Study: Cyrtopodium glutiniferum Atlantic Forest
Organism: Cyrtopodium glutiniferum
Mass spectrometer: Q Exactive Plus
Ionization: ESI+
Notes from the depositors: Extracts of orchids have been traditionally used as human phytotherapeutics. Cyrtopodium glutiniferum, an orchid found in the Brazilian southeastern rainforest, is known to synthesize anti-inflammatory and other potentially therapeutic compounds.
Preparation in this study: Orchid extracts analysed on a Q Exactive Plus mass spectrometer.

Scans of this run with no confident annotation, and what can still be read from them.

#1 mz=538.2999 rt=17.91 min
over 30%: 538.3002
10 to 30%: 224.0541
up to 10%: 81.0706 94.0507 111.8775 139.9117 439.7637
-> Low-mass fragments fit 81.0706 C6H9+. Candidate ion formulas, none certain: C26H45NNaO9+ (56% of fragment height). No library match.

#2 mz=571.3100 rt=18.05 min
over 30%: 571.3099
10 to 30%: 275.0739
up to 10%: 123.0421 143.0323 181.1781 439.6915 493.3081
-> Ion formula probably C27H48NaO11+. A better scan would help confirm this.

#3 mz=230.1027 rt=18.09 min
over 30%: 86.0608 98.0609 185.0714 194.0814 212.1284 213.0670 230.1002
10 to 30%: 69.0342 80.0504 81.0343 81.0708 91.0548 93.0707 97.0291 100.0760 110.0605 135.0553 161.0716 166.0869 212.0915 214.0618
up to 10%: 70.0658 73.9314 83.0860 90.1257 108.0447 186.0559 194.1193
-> Composition C10H16NO5+; not identified further.
Peaks:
  m/z 194.0814 C10H12NO3+
  m/z 166.0869 C9H12NO2+
  m/z 110.0605 C6H8NO+
  m/z 108.0447 C6H6NO+
  m/z 100.0760 C5H10NO+
  m/z 98.0609 C5H8NO+
  m/z 97.0291 C5H5O2+
  m/z 93.0707 C7H9+
  m/z 91.0548 C7H7+
  m/z 86.0608 C4H8NO+
  m/z 83.0860 C6H11+
  m/z 81.0708 C6H9+
  m/z 81.0343 C5H5O+
  m/z 80.0504 C5H6N+
  m/z 70.0658 C4H8N+
  m/z 69.0342 C4H5O+

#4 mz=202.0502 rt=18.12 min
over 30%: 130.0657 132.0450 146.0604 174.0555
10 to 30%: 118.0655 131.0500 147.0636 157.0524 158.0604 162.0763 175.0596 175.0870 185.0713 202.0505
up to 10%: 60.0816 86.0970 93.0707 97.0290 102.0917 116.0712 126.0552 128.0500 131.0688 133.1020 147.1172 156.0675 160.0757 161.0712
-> Likely formula C11H7NO3 ([M+H]+, ion C11H8NO3+).
Peaks:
  m/z 202.0505 precursor
  m/z 174.0555 C10H8NO2+
  m/z 158.0604 C10H8NO+
  m/z 157.0524 C10H7NO+•
  m/z 146.0604 C9H8NO+
  m/z 132.0450 C8H6NO+
  m/z 131.0500 C9H7O+
  m/z 130.0657 C9H8N+
  m/z 128.0500 C9H6N+
  m/z 118.0655 C8H8N+
  m/z 97.0290 C5H5O2+

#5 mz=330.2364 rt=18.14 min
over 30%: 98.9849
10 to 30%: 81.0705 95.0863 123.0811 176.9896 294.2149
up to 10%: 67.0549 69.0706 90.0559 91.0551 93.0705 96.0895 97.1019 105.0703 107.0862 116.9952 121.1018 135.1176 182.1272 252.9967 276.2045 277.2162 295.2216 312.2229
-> Composition C18H33O5+; not identified further. The selected precursor is its M+1 isotope peak.

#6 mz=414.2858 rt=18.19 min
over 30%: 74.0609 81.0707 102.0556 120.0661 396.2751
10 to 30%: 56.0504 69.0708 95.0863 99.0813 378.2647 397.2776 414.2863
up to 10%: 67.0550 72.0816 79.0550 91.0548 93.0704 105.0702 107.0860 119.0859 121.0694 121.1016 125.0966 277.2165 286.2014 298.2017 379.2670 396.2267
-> Likely formula C22H39NO6 ([M+H]+, ion C22H40NO6+).
Peaks:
  m/z 414.2863 precursor
  m/z 125.0966 C8H13O+
  m/z 121.1016 C9H13+
  m/z 120.0661 C4H10NO3+
  m/z 119.0859 C9H11+
  m/z 107.0860 C8H11+
  m/z 102.0556 C4H8NO2+
  m/z 99.0813 C6H11O+
  m/z 95.0863 C7H11+
  m/z 93.0704 C7H9+
  m/z 91.0548 C7H7+
  m/z 81.0707 C6H9+
  m/z 79.0550 C6H7+
  m/z 74.0609 C3H8NO+
  m/z 72.0816 C4H10N+
  m/z 69.0708 C5H9+
  m/z 67.0550 C5H7+
  m/z 56.0504 C3H6N+

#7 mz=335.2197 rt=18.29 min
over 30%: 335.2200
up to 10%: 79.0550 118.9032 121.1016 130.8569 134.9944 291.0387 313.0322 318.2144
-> Composition C18H32NaO4+; not identified further. Another ion of the same compound would help confirm this.

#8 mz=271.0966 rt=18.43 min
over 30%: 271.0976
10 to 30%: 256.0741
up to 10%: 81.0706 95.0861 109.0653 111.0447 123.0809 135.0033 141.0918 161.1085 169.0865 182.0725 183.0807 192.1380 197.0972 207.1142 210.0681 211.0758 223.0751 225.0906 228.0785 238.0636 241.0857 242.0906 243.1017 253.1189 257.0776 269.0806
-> Likely formula C16H14O4 ([M+H]+, ion C16H15O4+).

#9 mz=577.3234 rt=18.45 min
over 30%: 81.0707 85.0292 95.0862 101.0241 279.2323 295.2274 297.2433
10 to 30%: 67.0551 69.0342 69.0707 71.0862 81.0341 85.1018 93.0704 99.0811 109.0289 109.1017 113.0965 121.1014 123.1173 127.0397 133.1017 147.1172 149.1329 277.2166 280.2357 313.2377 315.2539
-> Composition C28H49O12+; not identified further.
Peaks:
  m/z 315.2539 C18H35O4+
  m/z 297.2433 C18H33O3+
  m/z 295.2274 C18H31O3+
  m/z 149.1329 C11H17+
  m/z 147.1172 C11H15+
  m/z 133.1017 C10H13+
  m/z 127.0397 C6H7O3+
  m/z 123.1173 C9H15+
  m/z 121.1014 C9H13+
  m/z 113.0965 C7H13O+
  m/z 109.1017 C8H13+
  m/z 109.0289 C6H5O2+
  m/z 101.0241 C4H5O3+
  m/z 99.0811 C6H11O+
  m/z 95.0862 C7H11+
  m/z 93.0704 C7H9+
  m/z 85.1018 C6H13+
  m/z 85.0292 C4H5O2+
  m/z 81.0707 C6H9+
  m/z 81.0341 C5H5O+
  m/z 71.0862 C5H11+
  m/z 69.0707 C5H9+
  m/z 69.0342 C4H5O+
  m/z 67.0551 C5H7+

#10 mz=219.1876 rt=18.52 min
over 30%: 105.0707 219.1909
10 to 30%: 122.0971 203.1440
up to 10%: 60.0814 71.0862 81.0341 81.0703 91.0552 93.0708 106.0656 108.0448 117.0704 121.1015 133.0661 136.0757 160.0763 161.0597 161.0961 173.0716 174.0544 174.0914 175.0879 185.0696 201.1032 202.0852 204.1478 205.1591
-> Low-mass fragments fit 122.0971 C8H12N+, 121.1015 C9H13+, 117.0704 C9H9+, 106.0656 C7H8N+, 105.0707 C8H9+, 91.0552 C7H7+, 81.0703 C6H9+, 71.0862 C5H11+. No confident formula. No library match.

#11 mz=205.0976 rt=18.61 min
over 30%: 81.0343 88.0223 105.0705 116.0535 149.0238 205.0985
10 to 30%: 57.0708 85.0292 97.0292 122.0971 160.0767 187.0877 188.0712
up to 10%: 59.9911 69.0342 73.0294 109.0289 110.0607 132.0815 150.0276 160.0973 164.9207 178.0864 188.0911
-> Ion formula probably C11H13N2O2+.
Peaks:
  m/z 205.0985 precursor
  m/z 188.0712 C11H10NO2+
  m/z 187.0877 C11H11N2O+
  m/z 178.0864 C10H12NO2+
  m/z 160.0767 C10H10NO+
  m/z 132.0815 C9H10N+
  m/z 122.0971 C8H12N+
  m/z 110.0607 C6H8NO+
  m/z 109.0289 C6H5O2+
  m/z 105.0705 C8H9+
  m/z 97.0292 C5H5O2+
  m/z 85.0292 C4H5O2+
  m/z 81.0343 C5H5O+
  m/z 73.0294 C3H5O2+
  m/z 69.0342 C4H5O+
  m/z 57.0708 C4H9+

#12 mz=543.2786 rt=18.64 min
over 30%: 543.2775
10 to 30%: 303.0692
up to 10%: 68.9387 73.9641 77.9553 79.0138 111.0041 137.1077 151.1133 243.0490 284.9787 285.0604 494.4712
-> Composition C25H44NaO11+; not identified further. Another ion of the same compound would help confirm this.

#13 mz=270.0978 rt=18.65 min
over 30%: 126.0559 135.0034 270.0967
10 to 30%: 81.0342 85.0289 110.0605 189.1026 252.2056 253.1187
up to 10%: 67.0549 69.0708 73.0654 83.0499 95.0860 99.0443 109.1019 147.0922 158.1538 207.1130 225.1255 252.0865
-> Low-mass fragments fit 147.0922 C9H11N2+, 126.0559 C6H8NO2+, 110.0605 C6H8NO+, 109.1019 C8H13+, 99.0443 C5H7O2+, 95.0860 C7H11+, 85.0289 C4H5O2+, 83.0499 C5H7O+, 81.0342 C5H5O+, 73.0654 C4H9O+, 69.0708 C5H9+, 67.0549 C5H7+. No confident formula. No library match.

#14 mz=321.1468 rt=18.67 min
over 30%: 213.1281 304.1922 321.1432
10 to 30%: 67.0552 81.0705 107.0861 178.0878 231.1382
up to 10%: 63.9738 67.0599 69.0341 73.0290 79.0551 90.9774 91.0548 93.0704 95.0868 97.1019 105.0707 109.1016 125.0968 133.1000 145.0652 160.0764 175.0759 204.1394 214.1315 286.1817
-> Low-mass fragments fit 145.0652 C10H9O+, 125.0968 C8H13O+, 109.1016 C8H13+, 107.0861 C8H11+, 105.0707 C8H9+, 97.1019 C7H13+, 93.0704 C7H9+, 91.0548 C7H7+, 81.0705 C6H9+, 79.0551 C6H7+, 73.0290 C3H5O2+, 69.0341 C4H5O+. No confident formula. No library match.

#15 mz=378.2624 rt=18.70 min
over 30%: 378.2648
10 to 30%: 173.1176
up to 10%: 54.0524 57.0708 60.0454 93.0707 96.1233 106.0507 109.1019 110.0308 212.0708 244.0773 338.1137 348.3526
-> Low-mass fragments fit 109.1019 C8H13+, 106.0507 C3H8NO3+, 93.0707 C7H9+. No confident formula. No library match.

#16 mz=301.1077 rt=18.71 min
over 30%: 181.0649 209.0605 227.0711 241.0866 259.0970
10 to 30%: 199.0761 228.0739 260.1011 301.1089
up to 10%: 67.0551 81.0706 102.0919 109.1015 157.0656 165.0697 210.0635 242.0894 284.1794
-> Likely formula C17H16O5 ([M+H]+, ion C17H17O5+).
Peaks:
  m/z 301.1089 precursor
  m/z 259.0970 C15H15O4+
  m/z 241.0866 C15H13O3+
  m/z 227.0711 C14H11O3+
  m/z 209.0605 C14H9O2+
  m/z 199.0761 C13H11O2+
  m/z 181.0649 C13H9O+
  m/z 157.0656 C11H9O+
  m/z 81.0706 C6H9+

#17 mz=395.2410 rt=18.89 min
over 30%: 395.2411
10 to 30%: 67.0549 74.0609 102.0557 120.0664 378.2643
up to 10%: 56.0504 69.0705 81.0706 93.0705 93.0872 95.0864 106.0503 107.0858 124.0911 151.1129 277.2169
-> Low-mass fragments fit 151.1129 C10H15O+, 120.0664 C4H10NO3+, 107.0858 C8H11+, 106.0503 C3H8NO3+, 102.0557 C4H8NO2+, 95.0864 C7H11+, 93.0705 C7H9+, 81.0706 C6H9+, 74.0609 C3H8NO+, 69.0705 C5H9+, 67.0549 C5H7+. No confident formula. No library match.

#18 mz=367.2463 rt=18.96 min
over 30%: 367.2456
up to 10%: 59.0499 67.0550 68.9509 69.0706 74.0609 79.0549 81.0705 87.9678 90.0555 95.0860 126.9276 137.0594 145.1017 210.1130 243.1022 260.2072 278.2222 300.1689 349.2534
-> Low-mass fragments fit 145.1017 C11H13+, 95.0860 C7H11+, 90.0555 C3H8NO2+, 81.0705 C6H9+, 79.0549 C6H7+, 74.0609 C3H8NO+, 69.0706 C5H9+, 67.0550 C5H7+, 59.0499 C3H7O+. No confident formula. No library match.

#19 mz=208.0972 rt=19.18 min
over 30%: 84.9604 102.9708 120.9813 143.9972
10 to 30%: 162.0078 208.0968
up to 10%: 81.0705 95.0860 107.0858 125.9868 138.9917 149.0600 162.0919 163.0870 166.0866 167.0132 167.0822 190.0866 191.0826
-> Ion formula probably C11H14NO3+. This spectrum alone may not be enough to confirm it. Much of the strong signal is not assigned to this ion.
